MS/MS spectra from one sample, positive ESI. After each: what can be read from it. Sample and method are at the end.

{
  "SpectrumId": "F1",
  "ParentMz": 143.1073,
  "peaks": {"80.058": 35, "83.049": [90, "C5H7O+ (C3H8O lost)"], "83.086": [136, "C6H11+ (C2H4O2 lost)"], "84.083": 27, "84.960": 66, "85.063": 302, "97.102": [241, "C7H13+ (CH2O2 lost)"], "97.969": 48, "98.098": 27, "99.081": 33, "105.073": 28, "107.085": 429, "108.072": 29, "108.084": 29, "109.092": 30, "115.110": 24, "118.967": 20, "125.051": 22, "125.097": [999, "C8H13O+ (H2O lost)"], "126.101": 80, "127.036": 27, "127.104": 23, "138.866": 38, "143.107": [866, "C8H15O2+ (precursor)"]}
}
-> Ion formula C8H15O2+; adduct and structure open. A better scan would help confirm this. RT = 158 s

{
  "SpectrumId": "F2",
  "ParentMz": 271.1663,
  "peaks": {"86.098": 26, "108.078": 27, "110.096": [104, "C7H12N+"], "112.079": 79, "116.070": 33, "117.063": 23, "124.077": 24, "126.093": [73, "C7H12NO+"], "127.095": 22, "128.108": [999, "C7H14NO+"], "129.109": 75, "142.123": 26, "149.065": 36, "208.097": 20, "271.168": [251, "C13H23N2O4+ (precursor)"]}
}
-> Ion C13H23N2O4+, likely [M+H]+ of C13H22N2O4; structure open. Likely class: Carboxylic acids and derivatives. RT = 151 s

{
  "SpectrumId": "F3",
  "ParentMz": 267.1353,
  "peaks": {"84.044": 32, "84.081": [70, "C5H10N+"], "86.094": 32, "91.055": [48, "C7H7+"], "103.055": 38, "107.048": 27, "112.973": 25, "116.071": 28, "120.081": [999, "C8H10N+"], "121.085": 26, "129.100": 33, "130.087": [51, "C6H12NO2+"], "133.086": 29, "138.100": 26, "138.131": 25, "147.114": [60, "C6H15N2O2+"], "157.100": 40, "158.099": 53, "166.088": 375, "177.104": [230, "C10H13N2O+ (C3H6O3 lost)"], "185.091": 35, "203.120": 27, "211.028": 55, "221.129": [100, "C12H17N2O2+ (CH2O2 lost)"], "222.078": 24, "244.166": 105, "249.123": 63, "267.132": [157, "C13H19N2O4+ (precursor)"]}
}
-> Likely H-Thr-Phe-OH, CC(O)C(N)C(=O)NC(Cc1ccccc1)C(=O)O or a close isomer (C13H18N2O4, [M+H]+). Likely class: Carboxylic acids and derivatives. RT = 155 s.
Chance of each structure for C13H18N2O4 [M+H]+: H-Thr-Phe-OH, CC(O)C(N)C(=O)NC(Cc1ccccc1)C(=O)O 0.77 | something else 0.23

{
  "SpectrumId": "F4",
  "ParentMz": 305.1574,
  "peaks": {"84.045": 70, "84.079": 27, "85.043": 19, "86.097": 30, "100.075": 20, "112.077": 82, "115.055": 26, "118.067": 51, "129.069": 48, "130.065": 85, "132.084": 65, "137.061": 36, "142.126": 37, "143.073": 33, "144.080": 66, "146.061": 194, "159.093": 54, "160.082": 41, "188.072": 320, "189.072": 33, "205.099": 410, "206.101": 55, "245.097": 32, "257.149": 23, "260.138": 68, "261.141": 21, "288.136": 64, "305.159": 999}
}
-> Best ion formula, uncertain: C12H26NaO7+. Another ion of the same compound would help confirm this. RT = 161 s

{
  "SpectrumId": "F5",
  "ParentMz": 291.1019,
  "peaks": {"81.056": 37, "84.081": [107, "C5H10N+"], "86.095": 48, "88.021": 129, "98.975": [41, "H3O4S+"], "101.060": 35, "112.021": 34, "113.029": 34, "114.037": [999, "C5H8NS+"], "115.040": 86, "130.049": 65, "130.093": 30, "145.054": 57, "146.026": 48, "152.052": 34, "158.116": 41, "159.063": 38, "170.066": 126, "171.061": 30, "188.076": 30, "188.108": 35, "210.151": 35, "217.066": [541, "C8H13N2O3S+ (C3H6O2 lost)"], "218.063": 61, "246.159": 36, "273.092": [108, "C11H17N2O4S+ (H2O lost)"], "289.195": 31, "291.105": [121, "C11H19N2O5S+ (precursor)"]}
}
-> Best ion formula, uncertain: C11H19N2O5S+. RT = 168 s

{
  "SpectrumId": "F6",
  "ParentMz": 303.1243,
  "peaks": {"94.042": 34, "122.037": [105, "C7H6O2+•"], "130.064": 60, "132.079": 78, "137.060": [999, "C8H9O2+"], "138.064": 85, "142.065": 40, "143.120": 21, "144.081": 68, "149.059": 27, "159.092": 168, "170.059": 30, "181.064": 44, "188.072": 26, "243.132": 21, "273.111": 22, "287.142": 119}
}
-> Best ion formula, uncertain: C17H19O5+. RT = 165 s

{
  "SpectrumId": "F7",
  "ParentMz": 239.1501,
  "peaks": {"82.063": 126, "86.098": [300, "C5H12N+"], "87.044": [100, "C4H7O2+"], "89.059": 999, "94.065": [109, "C6H8N+"], "96.045": [96, "C5H6NO+"], "97.076": [139, "C5H9N2+"], "105.034": [148, "C7H5O+"], "107.072": 113, "112.088": 109, "114.103": [372, "C5H12N3+"], "116.072": [274, "C5H10NO2+"], "127.038": [141, "C4H5N3O2+•"], "128.960": 98, "132.085": 165, "133.084": 144, "136.113": [466, "C9H14N+"], "164.079": 131, "176.109": 146, "178.135": [255, "C10H16N3+ (CH3NO2 lost)"], "185.167": 100, "195.125": [209, "C9H15N4O+ (C2H4O lost)"], "195.163": 300, "203.106": [100, "C11H13N3O+•"], "207.076": 118, "213.124": 102, "218.140": 122, "239.154": [435, "C11H19N4O2+ (precursor)"]}
}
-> Ion formula C11H19N4O2+; adduct and structure open. A better scan would help confirm this. RT = 159 s

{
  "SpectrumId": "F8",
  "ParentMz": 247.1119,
  "peaks": {"76.064": 96, "84.047": 111, "86.059": 258, "86.096": [284, "C5H12N+"], "98.060": [180, "C5H8NO+"], "104.053": [546, "C4H10NS+"], "110.022": 113, "115.076": [89, "C6H11O2+"], "116.069": 799, "120.081": [89, "C8H10N+"], "123.046": 96, "128.074": 135, "128.107": [999, "C7H14NO+"], "129.066": [91, "C5H9N2O2+"], "129.105": 96, "132.101": 135, "133.102": [361, "C10H13+"], "140.112": 94, "149.012": 111, "153.056": [101, "C8H9O3+ (C2H10N2S lost)"], "157.111": 89, "175.125": 96, "188.071": 108, "200.145": 234, "207.084": 128, "214.111": 161, "228.120": 144, "232.134": 94}
}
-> Best ion formula, uncertain: C10H19N2O3S+. Likely class: Carboxylic acids and derivatives. RT = 153 s.
Chance of each structure for C10H18N2O3S [M+H]+: Methionylproline, CSCCC(N)C(=O)N1CCCC1C(=O)O 0.12 | CSCCC(NC(=O)CCN1CC1)C(=O)O (in silico) 0.05 | something else 0.83

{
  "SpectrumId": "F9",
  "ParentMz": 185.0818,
  "peaks": {"82.041": 45, "84.958": 52, "95.012": 41, "97.064": 32, "99.043": 30, "109.065": [32, "C7H9O+ (C2H4O3 lost)"], "110.035": 105, "111.044": [38, "C6H7O2+ (C3H6O2 lost)"], "118.044": 21, "123.082": 23, "125.059": 349, "126.063": 54, "127.040": [95, "C6H7O3+ (C3H6O lost)"], "135.056": 27, "138.090": 34, "139.040": [185, "C7H7O3+ (C2H6O lost)"], "140.108": 21, "141.092": 30, "151.057": 38, "152.937": 25, "153.056": [803, "C8H9O3+ (CH4O lost)"], "154.062": [155, "C8H10O3+•"], "155.037": 57, "162.010": 22, "163.031": 23, "166.089": 28, "170.060": 34, "185.082": [999, "C9H13O4+ (precursor)"]}
}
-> [M+H]+ of C9H12O4; best candidate, uncertain: 3,4,5-Trimethoxyphenol, COc1cc(O)cc(OC)c1OC. Likely class: Phenols. RT = 164 s.
Chance of each structure for C9H12O4 [M+H]+: 3,4,5-Trimethoxyphenol, COc1cc(O)cc(OC)c1OC 0.50 | 2,3,5-trimethoxyphenol, COc1cc(O)c(OC)c(OC)c1 0.06 | 2,4,5-trimethoxyphenol, COc1cc(OC)c(OC)cc1O 0.06 | 2,4,6-Trimethoxyphenol, COc1cc(OC)c(O)c(OC)c1 0.05 | something else 0.33

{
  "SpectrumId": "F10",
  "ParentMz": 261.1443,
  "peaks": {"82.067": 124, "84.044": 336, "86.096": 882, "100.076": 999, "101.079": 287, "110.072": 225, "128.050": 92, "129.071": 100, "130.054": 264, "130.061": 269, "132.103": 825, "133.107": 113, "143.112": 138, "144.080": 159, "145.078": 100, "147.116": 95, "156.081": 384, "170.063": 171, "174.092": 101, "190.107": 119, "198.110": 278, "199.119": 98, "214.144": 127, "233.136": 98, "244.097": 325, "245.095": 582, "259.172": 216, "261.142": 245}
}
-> Ion formula C11H21N2O5+; adduct and structure open. A better scan would help confirm this. RT = 156 s

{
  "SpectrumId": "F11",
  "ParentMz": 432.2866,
  "peaks": {"85.029": [196, "C4H5O2+"], "86.096": 83, "89.060": 659, "90.064": 56, "93.069": 43, "107.086": [233, "C8H11+"], "116.071": [59, "C5H10NO2+"], "119.088": 47, "121.101": [201, "C9H13+"], "127.079": 54, "131.072": 50, "133.087": 999, "134.090": 74, "137.098": 45, "147.091": [58, "C9H11N2+"], "167.115": 41, "175.106": 50, "175.148": [42, "C13H19+"], "177.113": 399, "181.051": [52, "C9H9O4+"], "221.137": 50, "309.196": 54, "327.202": 97, "371.230": 126, "414.286": 194, "415.253": 477, "416.252": 55, "430.283": 228}
}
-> Best ion formula, uncertain: C24H38N3O4+. RT = 168 s

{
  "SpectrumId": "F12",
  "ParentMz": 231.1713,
  "peaks": {"84.958": 23, "86.097": [999, "C5H12N+"], "87.100": 23, "118.086": 40, "185.164": 30, "186.022": 29, "231.171": [121, "C11H23N2O3+ (precursor)"]}
}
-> Likely ValylIsoleucine, CCC(C)C(NC(=O)C(N)C(C)C)C(=O)O or a close isomer (C11H22N2O3, [M+H]+). Likely class: Carboxylic acids and derivatives. A better scan would help confirm this. RT = 149 s

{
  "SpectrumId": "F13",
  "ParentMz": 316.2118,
  "peaks": {"81.070": [39, "C6H9+"], "84.081": [83, "C5H10N+"], "85.028": [43, "C4H5O2+"], "85.066": [51, "C5H9O+"], "86.096": [137, "C5H12N+"], "99.045": [88, "C5H7O2+"], "105.031": 42, "112.076": [326, "C6H10NO+"], "115.040": [46, "C5H7O3+"], "116.069": 39, "123.117": [35, "C9H15+"], "132.103": 39, "140.071": [729, "C7H10NO2+"], "141.074": 47, "149.061": [180, "C9H9O2+"], "158.082": [137, "C7H12NO3+"], "159.065": [203, "C7H11O4+"], "173.128": 37, "176.093": [98, "C7H14NO4+"], "186.077": [42, "C8H12NO4+"], "199.183": 34, "216.125": [489, "C10H18NO4+"], "217.131": 80, "253.156": 312, "254.158": 44, "299.162": 176, "300.169": 46, "316.214": [999, "C16H30NO5+ (precursor)"]}
}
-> Best ion formula, uncertain: C16H30NO5+. A better scan would help confirm this. RT = 161 s.
Chance of each structure for C16H29NO5 [M+H]+: COC(=O)CCC(=O)OCCN1C(C)(C)CC(O)CC1(C)C 0.23 | something else 0.77

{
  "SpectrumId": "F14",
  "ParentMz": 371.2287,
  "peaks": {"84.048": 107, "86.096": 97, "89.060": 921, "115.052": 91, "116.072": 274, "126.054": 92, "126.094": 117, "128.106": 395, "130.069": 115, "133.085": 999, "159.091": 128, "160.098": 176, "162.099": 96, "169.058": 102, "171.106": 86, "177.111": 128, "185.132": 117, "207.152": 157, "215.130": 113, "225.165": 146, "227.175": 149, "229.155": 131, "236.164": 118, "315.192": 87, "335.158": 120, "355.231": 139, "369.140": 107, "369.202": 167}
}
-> Best ion formula, uncertain: C16H35O9+. A better scan would help confirm this. RT = 166 s

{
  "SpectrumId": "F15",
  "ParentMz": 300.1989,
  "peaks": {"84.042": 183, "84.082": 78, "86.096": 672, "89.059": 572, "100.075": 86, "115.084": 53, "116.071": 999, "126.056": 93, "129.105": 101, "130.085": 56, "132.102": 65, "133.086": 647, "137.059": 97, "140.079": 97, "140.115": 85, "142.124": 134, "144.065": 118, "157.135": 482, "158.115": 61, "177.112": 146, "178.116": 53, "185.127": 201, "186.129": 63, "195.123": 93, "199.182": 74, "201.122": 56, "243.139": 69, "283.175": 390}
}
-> Low-mass fragments fit 126.056 C6H8NO2+, 116.071 C5H10NO2+, 89.059 C4H9O2+, 86.096 C5H12N+, 84.082 C5H10N+. RT = 162 s

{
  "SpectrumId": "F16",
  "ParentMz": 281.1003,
  "peaks": {"84.081": 29, "86.097": 20, "87.100": 26, "91.054": 47, "116.072": 39, "117.056": 35, "118.045": 23, "119.036": [120, "C5H3N4+"], "120.066": [128, "C4H10NO3+"], "123.084": 21, "129.108": 22, "136.062": [999, "C5H6N5+"], "136.884": 26, "137.064": 70, "140.034": 22, "140.109": 40, "147.111": 22, "159.100": 30, "162.041": [725, "C6H4N5O+"], "163.045": 46, "170.061": 24, "176.106": 32, "177.113": 26, "228.176": 27, "279.134": 36, "281.101": [169, "C10H13N6O4+ (precursor)"]}
}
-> [M+H]+ of C10H12N6O4; best candidate, uncertain: 3-hydroxy-2-(7H-purin-6-ylcarbamoylamino)butanoic acid, CC(O)C(NC(=O)Nc1ncnc2nc[nH]c12)C(=O)O. RT = 157 s.
Chance of each structure for C10H12N6O4 [M+H]+: 3-hydroxy-2-(7H-purin-6-ylcarbamoylamino)butanoic acid, CC(O)C(NC(=O)Nc1ncnc2nc[nH]c12)C(=O)O 0.62 | something else 0.38

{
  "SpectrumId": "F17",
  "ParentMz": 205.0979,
  "peaks": {"115.056": 70, "117.056": 26, "118.065": [163, "C8H8N+ from *c1c[nH]c2ccccc12"], "119.070": 25, "132.080": 119, "133.079": 23, "142.068": 43, "143.077": 90, "144.083": 109, "146.061": [453, "C9H8NO+ (C2H5NO lost)"], "147.062": 37, "159.093": [111, "C10H11N2+ tryptophan immonium"], "160.096": 36, "170.062": 79, "171.964": 20, "188.072": [999, "C11H10NO2+ (NH3 lost)"], "189.076": 136}
}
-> [M+H]+ of C11H12N2O2, probably Tryptophan, NC(Cc1c[nH]c2ccccc12)C(=O)O. Likely class: Indoles and derivatives. A better scan would help confirm this. RT = 149 s.
Chance of each structure for C11H12N2O2 [M+H]+: Tryptophan, NC(Cc1c[nH]c2ccccc12)C(=O)O 0.84 | something else 0.16

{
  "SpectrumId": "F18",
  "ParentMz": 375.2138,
  "peaks": {"84.081": [61, "C5H10N+"], "86.095": 127, "95.048": 87, "116.073": 170, "126.088": 63, "140.107": [128, "C8H14NO+"], "164.108": [353, "C10H14NO+"], "166.126": 104, "170.081": 79, "178.122": 183, "196.136": 156, "200.130": [195, "C10H18NO3+"], "201.123": [56, "C9H17N2O3+"], "214.145": [477, "C11H20NO3+"], "215.148": 81, "229.155": [128, "C11H21N2O3+"], "321.183": [776, "C17H25N2O4+ (3 H2O lost)"], "322.189": 94, "323.198": 999, "324.203": 210, "339.192": [489, "C17H27N2O5+ (2 H2O lost)"], "340.199": [123, "C17H28N2O5+•"], "341.209": 171, "342.218": 67, "357.200": 277, "359.223": 190, "373.196": 62, "375.213": [87, "C17H31N2O7+ (precursor)"]}
}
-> Ion C17H31N2O7+, likely [M+H]+ of C17H30N2O7; structure open. RT = 164 s

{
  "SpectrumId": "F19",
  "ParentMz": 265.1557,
  "peaks": {"81.071": 40, "84.044": [77, "C4H6NO+"], "85.064": [75, "C5H9O+"], "91.054": [98, "C7H7+"], "93.069": 46, "99.045": [44, "C5H7O2+"], "103.054": [41, "C8H7+"], "114.065": 38, "116.072": [434, "C5H10NO2+"], "117.073": 186, "120.081": [999, "C8H10N+"], "121.084": 132, "122.074": 39, "123.121": 64, "129.069": 82, "130.050": [527, "C5H8NO3+"], "131.054": 76, "136.075": [130, "C8H10NO+"], "145.067": 48, "147.076": 63, "155.074": 41, "166.087": [364, "C9H12NO2+ (C5H9NO lost)"], "167.092": 50, "193.090": 37, "202.108": 60, "210.118": 73, "263.138": 46, "265.156": [129, "C14H21N2O3+ (precursor)"]}
}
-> Ion C14H21N2O3+, likely [M+H]+ of C14H20N2O3; structure open. Likely class: Carboxylic acids and derivatives. RT = 164 s

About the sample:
Source: Homo sapiens
MS platform: maXis
Clinical group: rotavirus vaccine responder
Cesarean delivery: No
Material: stool
Extract: 90% ethanol
Treatment: antibiotic use: Never
Title: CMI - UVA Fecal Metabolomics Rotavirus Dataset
